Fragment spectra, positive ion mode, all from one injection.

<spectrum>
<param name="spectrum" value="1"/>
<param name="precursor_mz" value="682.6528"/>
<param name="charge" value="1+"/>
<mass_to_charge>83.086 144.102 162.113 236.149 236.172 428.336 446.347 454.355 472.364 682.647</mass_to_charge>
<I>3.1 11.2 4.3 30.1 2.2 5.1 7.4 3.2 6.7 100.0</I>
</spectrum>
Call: Low-mass fragments fit 162.113 C7H16NO3+, 144.102 C7H14NO2+, 83.086 C6H11+. No confident formula. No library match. tR 690 s.

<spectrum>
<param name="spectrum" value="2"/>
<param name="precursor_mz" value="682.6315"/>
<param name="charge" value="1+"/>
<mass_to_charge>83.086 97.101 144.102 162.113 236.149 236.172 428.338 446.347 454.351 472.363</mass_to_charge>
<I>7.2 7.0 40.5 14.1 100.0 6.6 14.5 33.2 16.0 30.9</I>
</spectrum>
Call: Low-mass fragments fit 162.113 C7H16NO3+, 144.102 C7H14NO2+, 97.101 C7H13+, 83.086 C6H11+. No confident formula. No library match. tR 692 s.

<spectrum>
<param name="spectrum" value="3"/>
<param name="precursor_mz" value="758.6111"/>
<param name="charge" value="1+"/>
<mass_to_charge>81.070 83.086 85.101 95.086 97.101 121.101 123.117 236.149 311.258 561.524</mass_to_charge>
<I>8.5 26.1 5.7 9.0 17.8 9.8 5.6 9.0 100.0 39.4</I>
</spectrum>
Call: Low-mass fragments fit 123.117 C9H15+, 121.101 C9H13+, 97.101 C7H13+, 95.086 C7H11+, 85.101 C6H13+, 83.086 C6H11+, 81.070 C6H9+. Formula candidates: C43H84NO9+ (score 0.27, explains 81%). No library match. tR 701 s.

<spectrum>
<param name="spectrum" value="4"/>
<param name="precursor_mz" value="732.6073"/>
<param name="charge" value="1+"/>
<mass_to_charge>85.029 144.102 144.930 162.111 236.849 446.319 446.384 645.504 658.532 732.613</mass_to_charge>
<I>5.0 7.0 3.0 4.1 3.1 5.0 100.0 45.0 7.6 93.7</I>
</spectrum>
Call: Low-mass fragments fit 144.102 C7H14NO2+, 85.029 C4H5O2+. No confident formula. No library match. tR 806 s.

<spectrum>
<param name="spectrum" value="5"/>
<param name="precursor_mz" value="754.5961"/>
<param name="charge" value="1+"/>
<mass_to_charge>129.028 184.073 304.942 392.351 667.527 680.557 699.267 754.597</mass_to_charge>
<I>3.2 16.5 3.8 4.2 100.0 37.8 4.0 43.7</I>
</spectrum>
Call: Formula candidates: C40H85NO9P+ (score 0.64, explains 79%). If right, neutral C40H84NO9P, [M+H]+. If C40H85NO9P+: fragment formulas: 680.557 C37H79NO7P+, 667.527 C36H76O8P+, 392.351 C25H46NO2+, 184.073 C5H15NO4P+. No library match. tR 822 s.

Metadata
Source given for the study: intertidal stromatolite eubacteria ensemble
Mass spectrometer: Q Exactive
Preparation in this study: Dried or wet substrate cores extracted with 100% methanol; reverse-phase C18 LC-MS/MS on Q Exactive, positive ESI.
Sample: setting: Middle of pool; time: day 1; extract: methanol (100%); method: C18 reverse phase, positive ESI, Q Exactive; core depth: bottom; material: stromatolite substrate core
Title: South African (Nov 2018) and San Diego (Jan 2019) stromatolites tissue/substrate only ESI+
